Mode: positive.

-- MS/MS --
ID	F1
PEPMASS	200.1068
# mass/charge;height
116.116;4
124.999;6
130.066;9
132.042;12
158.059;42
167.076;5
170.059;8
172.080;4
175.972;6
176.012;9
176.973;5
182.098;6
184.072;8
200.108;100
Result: Composition C13H14NO+; not identified further. A better scan would help confirm this. RT 286 s.
Assigned peaks: 200.108 = C13H14NO+ (precursor) | 170.059 = C11H8NO+ (loss of C2H6) | 158.059 = C10H8NO+ (loss of C3H6) | 130.066 = C9H8N+ (loss of C4H6O)
Structure candidates for C13H13NO [M+H]+, most likely first: 1,2,3,4-Tetrahydro-acridin-9-ol, Oc1c2c(nc3ccccc13)CCCC2: 24% | 3-(3'-Methyl-2'-butenylidene)-2-indolinone, CC(C)=CC=C1C(=O)Nc2ccccc21: 5% | 3-cyclopentylidene-2,3-dihydro-1H-indol-2-one, O=C1Nc2ccccc2C1=C1CCCC1: 5% | something else: 66%

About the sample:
Sample origin: Citrus sinensis
Mass spectrometer: maXis 4G
Preparation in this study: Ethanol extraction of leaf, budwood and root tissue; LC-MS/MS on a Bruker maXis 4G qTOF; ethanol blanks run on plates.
Sample: health: Survivor; genotype: rootstock Swingle; disease rating: 1; material: Roots; setting: orchard grove; strain: Hamlin scion; extract: ethanol
Project: UCR citrus survivor study orchard samples 2016 2017
Tags: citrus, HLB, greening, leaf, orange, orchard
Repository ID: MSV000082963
